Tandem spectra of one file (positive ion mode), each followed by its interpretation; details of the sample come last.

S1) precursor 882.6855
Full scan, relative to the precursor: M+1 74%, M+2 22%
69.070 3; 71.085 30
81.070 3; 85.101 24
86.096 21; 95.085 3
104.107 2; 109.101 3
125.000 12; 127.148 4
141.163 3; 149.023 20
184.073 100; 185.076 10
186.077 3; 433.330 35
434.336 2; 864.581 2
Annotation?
Low-mass fragments fit 86.096 C5H12N+, 85.101 C6H13+, 71.085 C5H11+. Retention time: 462 s. CE 32.

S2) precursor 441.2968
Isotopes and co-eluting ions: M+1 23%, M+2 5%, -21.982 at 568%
57.070 4 "C4H9+"; 67.054 2 "C5H7+"
69.070 3 "C5H9+"; 71.086 4 "C5H11+"
81.070 4 "C6H9+"; 83.049 3 "C5H7O+"
83.086 2 "C6H11+"; 85.101 2 "C6H13+"
95.049 4 "C6H7O+"; 95.086 4 "C7H11+"
97.065 6 "C6H9O+"; 97.101 2 "C7H13+"
109.101 3 "C8H13+"; 123.041 2 "C5H8NaO2+"
123.116 2; 125.060 7 "C7H9O2+"
267.269 3 "C18H35O+ loss of C8H7NaO3"; 441.295 100 "C26H42NaO4+ (precursor)"
Which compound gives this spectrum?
[M+Na]+ of C26H42O4; a weak lead is Diisononyl phthalate, CC(C)CCCCCCOC(=O)c1ccccc1C(=O)OCCCCCCC(C)C or something close to it. Likely class: Benzene and substituted derivatives. This ion alone may not settle the call. Estimated probability 0.54. Retention time: 461 s. CE 32.

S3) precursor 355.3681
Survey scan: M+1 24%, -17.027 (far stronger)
55.054 10 "C4H7+"; 57.070 22 "C4H9+"
67.054 10 "C5H7+"; 69.070 25 "C5H9+"
71.085 14 "C5H11+"; 81.070 17 "C6H9+"
83.085 22 "C6H11+"; 95.085 22 "C7H11+"
97.065 11 "C6H9O+"; 97.101 22 "C7H13+"
109.101 16 "C8H13+"; 111.080 7 "C7H11O+"
121.101 10; 123.080 11
209.078 9; 267.120 8
321.314 10; 338.341 100 "C22H44NO+ loss of NH3"
Annotation?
A weak lead: FA 22:1 amide, C22H43NO, [M+NH4]+. Estimated probability 0.82. Retention time: 461 s. CE 32.

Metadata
Species: Mus musculus
MS platform: Thermo Q Exactive HF hybrid Orbitrap
Material: liver
Medium: standard chow diet
Data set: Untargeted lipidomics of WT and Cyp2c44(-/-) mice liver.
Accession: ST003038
